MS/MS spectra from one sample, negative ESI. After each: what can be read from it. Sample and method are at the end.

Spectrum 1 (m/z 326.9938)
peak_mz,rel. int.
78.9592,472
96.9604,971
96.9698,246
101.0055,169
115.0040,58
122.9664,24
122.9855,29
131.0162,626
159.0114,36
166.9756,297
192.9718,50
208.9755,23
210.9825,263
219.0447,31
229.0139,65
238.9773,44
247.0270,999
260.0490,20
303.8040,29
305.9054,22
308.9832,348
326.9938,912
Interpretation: Likely inorganic or metal-containing ion. Confidence 0.65. RT = 0.6 min Energy setting: 40.

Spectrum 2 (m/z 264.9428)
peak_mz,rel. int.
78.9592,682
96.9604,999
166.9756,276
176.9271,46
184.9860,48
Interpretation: Likely inorganic or metal-containing ion. Confidence 0.80. RT = 0.6 min Energy setting: 40.

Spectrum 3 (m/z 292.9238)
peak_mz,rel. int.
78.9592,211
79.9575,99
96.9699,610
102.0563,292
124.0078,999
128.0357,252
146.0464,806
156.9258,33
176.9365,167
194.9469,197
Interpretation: Neutral losses: H3PO4 to 194.9469. No formula scored well. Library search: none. RT = 0.6 min Energy setting: 40.

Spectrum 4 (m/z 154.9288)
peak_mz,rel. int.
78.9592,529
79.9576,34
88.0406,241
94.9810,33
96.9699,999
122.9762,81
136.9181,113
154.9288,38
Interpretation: Likely inorganic or metal-containing ion. Confidence 0.80. RT = 0.7 min Energy setting: 40.

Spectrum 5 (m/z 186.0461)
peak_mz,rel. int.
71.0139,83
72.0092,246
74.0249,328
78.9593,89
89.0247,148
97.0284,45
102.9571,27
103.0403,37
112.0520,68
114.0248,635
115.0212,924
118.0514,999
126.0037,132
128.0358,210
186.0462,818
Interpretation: No formula scored well. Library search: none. RT = 0.7 min Energy setting: 40.

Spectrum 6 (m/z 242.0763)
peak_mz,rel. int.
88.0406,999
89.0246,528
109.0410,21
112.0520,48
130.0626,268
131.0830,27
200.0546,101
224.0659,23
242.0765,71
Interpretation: No formula scored well. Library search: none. RT = 0.7 min Energy setting: 40.

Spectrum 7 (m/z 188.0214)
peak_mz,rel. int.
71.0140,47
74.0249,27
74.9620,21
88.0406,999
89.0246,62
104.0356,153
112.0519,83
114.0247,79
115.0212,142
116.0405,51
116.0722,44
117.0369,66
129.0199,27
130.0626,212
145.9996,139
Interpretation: No formula scored well. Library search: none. RT = 0.7 min Energy setting: 40.

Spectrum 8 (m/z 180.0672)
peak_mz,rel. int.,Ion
72.0093,280,C2H2NO2- (loss of C7H8O)
74.0249,44,C2H4NO2- (loss of C7H6O)
78.9592,215,
79.9576,83,
80.9654,51,
89.0246,26,
93.0348,249,C6H5O- (loss of C3H5NO2)
96.9699,456,
97.0285,33,
106.0427,28,
107.0504,17,
112.0520,147,
112.9860,351,
119.0506,644,C8H7O- (loss of CH3NO2)
120.0541,20,
124.0077,20,
134.0616,35,C8H8NO- (loss of CH2O2)
136.0079,33,
162.0566,16,
163.0406,781,C9H7O3- (loss of NH3)
164.0438,20,
180.0672,999,C9H10NO3- precursor
Interpretation: Tentatively Tyrosine, NC(Cc1ccc(O)cc1)C(=O)O (C9H11NO3, [M-H]-). Class: Carboxylic acids and derivatives. Confidence 0.65. RT = 0.7 min Energy setting: 40.
Ranked candidates for C9H11NO3 [M-H]-: Tyrosine, NC(Cc1ccc(O)cc1)C(=O)O, p=0.65; 2-amino-3-(3-oxocyclohexa-1,5-dien-1-yl)propanoic acid, NC(CC1=CC(=O)CC=C1)C(=O)O, p=0.08; o-Tyrosine, NC(Cc1ccccc1O)C(=O)O, p=0.03; not listed, p=0.24

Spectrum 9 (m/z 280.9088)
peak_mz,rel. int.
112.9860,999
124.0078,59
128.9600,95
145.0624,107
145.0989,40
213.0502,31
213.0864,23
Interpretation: Probably not a sample metabolite as such: salt cluster ion, C4H2O6F3K2-. Confidence 0.94. RT = 0.7 min Energy setting: 40.

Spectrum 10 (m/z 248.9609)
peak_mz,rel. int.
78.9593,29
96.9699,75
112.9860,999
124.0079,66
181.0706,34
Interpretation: Likely inorganic or metal-containing ion. Confidence 0.80. RT = 0.8 min Energy setting: 40.

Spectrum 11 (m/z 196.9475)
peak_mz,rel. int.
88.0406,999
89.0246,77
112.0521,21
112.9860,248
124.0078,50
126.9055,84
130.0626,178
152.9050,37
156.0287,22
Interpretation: No formula scored well. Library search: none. RT = 0.8 min Energy setting: 40.

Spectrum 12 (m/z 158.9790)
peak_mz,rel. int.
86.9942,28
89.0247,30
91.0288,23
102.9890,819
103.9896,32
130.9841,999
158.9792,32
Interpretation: Probably not a sample metabolite as such: magnesium adduct ion, MgC3H3O6-. A better scan would help confirm this. Confidence 0.84. RT = 0.8 min Energy setting: 40.

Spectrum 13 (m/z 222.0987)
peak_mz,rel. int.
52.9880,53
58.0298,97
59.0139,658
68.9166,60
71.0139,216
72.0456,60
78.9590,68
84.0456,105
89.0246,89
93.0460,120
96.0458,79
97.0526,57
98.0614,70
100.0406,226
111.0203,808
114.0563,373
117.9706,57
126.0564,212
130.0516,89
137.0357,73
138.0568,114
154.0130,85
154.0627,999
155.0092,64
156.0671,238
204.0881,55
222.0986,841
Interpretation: Tentative composition C8H16NO6-. RT = 0.8 min Energy setting: 40.

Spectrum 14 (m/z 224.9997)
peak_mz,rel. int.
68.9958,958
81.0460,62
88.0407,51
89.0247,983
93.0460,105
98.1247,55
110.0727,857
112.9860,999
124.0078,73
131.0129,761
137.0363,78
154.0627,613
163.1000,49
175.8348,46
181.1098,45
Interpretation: No formula scored well. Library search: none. RT = 0.8 min Energy setting: 40.

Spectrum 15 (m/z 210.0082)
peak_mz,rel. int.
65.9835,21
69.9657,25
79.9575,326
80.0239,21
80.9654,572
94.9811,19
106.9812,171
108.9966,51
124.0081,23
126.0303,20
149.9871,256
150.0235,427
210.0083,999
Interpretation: Likely inorganic or metal-containing ion. Confidence 0.80. RT = 1.0 min Energy setting: 40.

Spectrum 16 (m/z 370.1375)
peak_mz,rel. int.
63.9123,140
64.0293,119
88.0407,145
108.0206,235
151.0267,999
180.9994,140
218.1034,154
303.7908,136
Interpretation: No formula scored well. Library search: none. RT = 1.1 min Energy setting: 40.

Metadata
Organism: Homo sapiens
Acquired on: Thermo Q Exactive HF-X Orbitrap
Preparation in this study: Cells extracted with methanol:acetonitrile:water (2:2:1), dried, reconstituted in 50% methanol; UPLC BEH C18, positive and negative ESI, Q Exactive HF-X, full scan 70-1050 m/z with data-dependent MS/MS.
Treatment: untreated control
Material: monocytes (cultured cells)
Method: reversed phase C18, negative mode
This injection: chromatography: Reversed phase; ACQUITY UPLC BEH C18 (100 x 2.1mm,1.7um); sample source: Cultured cells
Title: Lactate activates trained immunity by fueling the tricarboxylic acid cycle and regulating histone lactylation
